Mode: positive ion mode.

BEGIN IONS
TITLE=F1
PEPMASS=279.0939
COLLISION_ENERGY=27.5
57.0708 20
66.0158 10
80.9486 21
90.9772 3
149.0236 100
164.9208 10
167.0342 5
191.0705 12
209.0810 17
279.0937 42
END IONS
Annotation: Tentative composition C18H16OP+. Much of the strong signal is not assigned to this ion. The spectrum may be mixed. RT = 2091 s

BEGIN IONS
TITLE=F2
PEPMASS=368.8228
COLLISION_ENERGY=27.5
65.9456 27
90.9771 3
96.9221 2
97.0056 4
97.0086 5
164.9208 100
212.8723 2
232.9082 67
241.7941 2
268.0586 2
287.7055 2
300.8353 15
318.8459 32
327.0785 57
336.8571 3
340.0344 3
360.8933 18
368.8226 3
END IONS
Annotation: Likely inorganic or metal-containing ion. The spectrum may be mixed. RT = 2091 s

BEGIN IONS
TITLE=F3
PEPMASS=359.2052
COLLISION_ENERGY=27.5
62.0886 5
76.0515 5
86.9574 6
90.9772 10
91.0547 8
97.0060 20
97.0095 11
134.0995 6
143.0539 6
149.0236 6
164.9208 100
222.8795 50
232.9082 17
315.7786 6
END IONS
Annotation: Tentative composition C21H28NO4+. The selected precursor is its M+1 isotope peak. RT = 2092 s

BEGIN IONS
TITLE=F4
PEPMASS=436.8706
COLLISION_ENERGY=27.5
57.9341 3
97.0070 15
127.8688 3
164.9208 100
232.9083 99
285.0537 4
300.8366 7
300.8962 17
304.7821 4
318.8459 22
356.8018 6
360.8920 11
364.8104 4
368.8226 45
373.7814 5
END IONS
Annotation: Likely inorganic or metal-containing ion. The spectrum may be mixed. RT = 2092 s

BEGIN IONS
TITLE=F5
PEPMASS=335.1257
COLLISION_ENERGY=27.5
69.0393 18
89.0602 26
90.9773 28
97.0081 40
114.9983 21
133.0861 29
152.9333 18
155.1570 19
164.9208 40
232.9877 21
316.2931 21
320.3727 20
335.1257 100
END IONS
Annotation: Ion formula C19H20NaO4+; adduct and structure open. This ion alone may not settle the call. Much of the strong signal is not assigned to this ion. RT = 2092 s

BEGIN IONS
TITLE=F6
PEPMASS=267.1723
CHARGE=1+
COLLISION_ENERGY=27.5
54.9237 3
57.0705 3
59.0501 5 C3H7O+
63.9668 3
81.0705 3
83.0862 3
85.0657 3
94.9340 3
95.0861 7 C7H11+ (loss of C5H17O4P)
97.0085 9
98.9847 100 H4O4P+ (loss of C12H24)
107.0861 3
109.1016 6 C8H13+ (loss of C4H15O4P)
116.9953 4
121.1017 3
138.0357 3
141.8716 3
147.1171 5 C11H15+ (loss of CH13O4P)
155.0470 7 C4H12O4P+ (loss of C8H16)
159.0418 26
163.1487 3
189.1638 6
192.7848 3
221.1900 4
226.8914 5
244.9024 4
249.1124 3
249.1848 10
END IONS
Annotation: Likely Tributyl phosphate, CCCCOP(=O)(OCCCC)OCCCC or a close isomer (C12H27O4P, [M+H]+). The spectrum may be mixed. RT = 2093 s.
Ranked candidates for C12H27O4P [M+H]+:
- Tributyl phosphate, CCCCOP(=O)(OCCCC)OCCCC: 0.38
- Triisobutyl phosphate, CC(C)COP(=O)(OCC(C)C)OCC(C)C: 0.04
- not listed: 0.58

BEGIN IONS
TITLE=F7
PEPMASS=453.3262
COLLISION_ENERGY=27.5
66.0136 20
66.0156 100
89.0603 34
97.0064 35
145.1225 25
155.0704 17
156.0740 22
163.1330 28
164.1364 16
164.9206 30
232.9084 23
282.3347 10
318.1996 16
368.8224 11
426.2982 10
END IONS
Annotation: Ion formula C22H46NO8+; adduct and structure open. The selected precursor is its M+1 isotope peak. RT = 2093 s

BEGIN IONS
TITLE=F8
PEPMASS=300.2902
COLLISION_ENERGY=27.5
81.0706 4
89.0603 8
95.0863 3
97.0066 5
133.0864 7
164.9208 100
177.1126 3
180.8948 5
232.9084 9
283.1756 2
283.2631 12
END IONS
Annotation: Tentative composition C18H38NO2+. Much of the strong signal is not assigned to this ion. The spectrum may be mixed. RT = 2093 s

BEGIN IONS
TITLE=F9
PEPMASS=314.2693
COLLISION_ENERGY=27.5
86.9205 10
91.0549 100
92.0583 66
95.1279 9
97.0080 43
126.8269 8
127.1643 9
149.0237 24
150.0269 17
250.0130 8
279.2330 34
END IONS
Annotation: Tentatively the lipid FA 18:2;O (C18H32O3, [M+NH4]+). The spectrum may be mixed. RT = 2093 s

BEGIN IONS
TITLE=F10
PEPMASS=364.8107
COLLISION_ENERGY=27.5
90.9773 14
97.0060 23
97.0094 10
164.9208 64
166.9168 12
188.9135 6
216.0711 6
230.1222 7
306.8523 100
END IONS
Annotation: Likely inorganic or metal-containing ion. RT = 2094 s

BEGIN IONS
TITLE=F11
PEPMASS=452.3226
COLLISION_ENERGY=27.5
57.0707 8 C4H9+
58.8881 4
89.0604 61 C4H9O2+
90.9774 6
97.0057 10
97.0087 10
101.0966 5 C6H13O+
107.0708 13 C4H11O3+
111.0445 5 C6H7O2+
143.0502 4 C10H7O+
145.1227 73 C8H17O2+
149.1181 10 C7H17O3+
155.0706 71 C8H11O3+
157.0864 20 C8H13O3+
163.1332 100 C8H19O3+
164.9211 23
173.0812 13 C8H13O4+
180.8945 6
196.8976 5
217.1077 30 C10H17O5+
232.1042 5
255.1593 16
261.1335 7
317.1962 32
340.8058 13
384.7950 9
392.8242 5
444.1520 6
END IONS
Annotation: Tentatively Bis[2-(2-butoxyethoxy)ethyl] hexandioate, CCCCOCCOCCOC(=O)CCCCC(=O)OCCOCCOCCCC (C22H42O8, [M+NH4]+). RT = 2095 s.
Ranked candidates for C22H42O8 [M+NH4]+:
- Bis[2-(2-butoxyethoxy)ethyl] hexandioate, CCCCOCCOCCOC(=O)CCCCC(=O)OCCOCCOCCCC: 0.69
- not listed: 0.31

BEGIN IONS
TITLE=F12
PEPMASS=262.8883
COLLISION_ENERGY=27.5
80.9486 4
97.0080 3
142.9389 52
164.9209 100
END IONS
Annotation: Likely inorganic or metal-containing ion. RT = 2095 s

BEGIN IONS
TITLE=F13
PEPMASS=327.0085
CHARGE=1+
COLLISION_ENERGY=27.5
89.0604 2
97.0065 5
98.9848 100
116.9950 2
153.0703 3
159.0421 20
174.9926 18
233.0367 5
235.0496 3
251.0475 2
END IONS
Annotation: Tentative composition C9H19Cl3O4P+. RT = 2095 s

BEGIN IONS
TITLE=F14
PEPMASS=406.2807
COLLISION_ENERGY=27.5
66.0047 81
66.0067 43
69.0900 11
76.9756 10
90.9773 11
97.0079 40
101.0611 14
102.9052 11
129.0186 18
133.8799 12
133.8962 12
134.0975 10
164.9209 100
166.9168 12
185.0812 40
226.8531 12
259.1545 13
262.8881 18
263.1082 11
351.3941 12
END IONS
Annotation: Tentative composition C20H40NO7+. This spectrum alone may not be enough to confirm it. Much of the strong signal is not assigned to this ion. RT = 2096 s

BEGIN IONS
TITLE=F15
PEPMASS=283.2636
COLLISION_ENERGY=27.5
55.0551 5 C4H7+
57.0707 11 C4H9+
67.0550 9 C5H7+
69.0707 15 C5H9+
71.0499 7 C4H7O+
71.0863 9 C5H11+
81.0707 26 C6H9+
83.0862 21 C6H11+
85.0654 7 C5H9O+ (loss of C13H26O)
85.1018 6 C6H13+ (loss of C12H22O2)
89.0605 24
95.0861 47 C7H11+ (loss of C11H24O2)
97.0056 11
97.0085 13
97.1018 11 C7H13+ (loss of C11H22O2)
109.1016 30 C8H13+ (loss of C10H22O2)
111.1173 11 C8H15+ (loss of C10H20O2)
121.1015 13 C9H13+ (loss of C9H22O2)
123.1170 11 C9H15+ (loss of C9H20O2)
135.1173 13 C10H15+ (loss of C8H20O2)
137.1327 5 C10H17+ (loss of C8H18O2)
147.9984 6
149.1330 14 C11H17+ (loss of C7H18O2)
151.1484 6 C11H19+ (loss of C7H16O2)
164.9210 23
165.1638 6 C12H21+ (loss of C6H14O2)
247.2428 12 C18H31+ (loss of 2 H2O)
283.2638 100 C18H35O2+ precursor
END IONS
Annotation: Ion C18H35O2+, likely [M+H]+ of C18H34O2; structure open. RT = 2096 s

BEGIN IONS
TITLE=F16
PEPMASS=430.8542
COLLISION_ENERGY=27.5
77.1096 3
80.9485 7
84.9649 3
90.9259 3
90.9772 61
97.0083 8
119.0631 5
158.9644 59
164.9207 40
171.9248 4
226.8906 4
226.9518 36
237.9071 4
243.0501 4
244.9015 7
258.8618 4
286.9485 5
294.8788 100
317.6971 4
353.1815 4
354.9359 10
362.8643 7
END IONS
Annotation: Likely inorganic or metal-containing ion. The spectrum may be mixed. RT = 2097 s

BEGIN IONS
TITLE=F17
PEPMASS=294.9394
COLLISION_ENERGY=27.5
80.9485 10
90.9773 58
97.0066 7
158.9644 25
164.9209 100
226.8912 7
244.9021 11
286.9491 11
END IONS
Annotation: Likely inorganic or metal-containing ion. This scan alone may not settle the call. The spectrum may be mixed. RT = 2098 s

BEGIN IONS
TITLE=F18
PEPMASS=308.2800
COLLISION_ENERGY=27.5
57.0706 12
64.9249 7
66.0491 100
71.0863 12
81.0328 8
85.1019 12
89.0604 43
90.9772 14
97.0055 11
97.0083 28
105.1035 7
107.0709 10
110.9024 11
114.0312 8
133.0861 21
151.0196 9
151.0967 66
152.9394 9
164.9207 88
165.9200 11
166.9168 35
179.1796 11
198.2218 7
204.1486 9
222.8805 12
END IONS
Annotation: Tentative composition C16H38NO4+. This spectrum alone may not be enough to confirm it. Much of the strong signal is not assigned to this ion. RT = 2098 s

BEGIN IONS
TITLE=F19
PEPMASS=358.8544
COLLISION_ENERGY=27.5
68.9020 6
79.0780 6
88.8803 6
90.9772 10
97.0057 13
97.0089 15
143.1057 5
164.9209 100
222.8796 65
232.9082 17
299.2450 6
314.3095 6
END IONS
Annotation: Likely inorganic or metal-containing ion. The spectrum may be mixed. RT = 2098 s

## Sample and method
Species: Homo sapiens
MS platform: Thermo Q Exactive Orbitrap
Study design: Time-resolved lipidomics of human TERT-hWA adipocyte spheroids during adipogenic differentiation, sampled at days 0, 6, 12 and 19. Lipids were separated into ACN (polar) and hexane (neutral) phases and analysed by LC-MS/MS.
Material: Adipocyte spheroids
Time: day 0
Treatment: adipogenic differentiation cocktail
Extract: ACN phase
Method: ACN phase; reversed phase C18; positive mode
Strain: TERT-hWA
Title: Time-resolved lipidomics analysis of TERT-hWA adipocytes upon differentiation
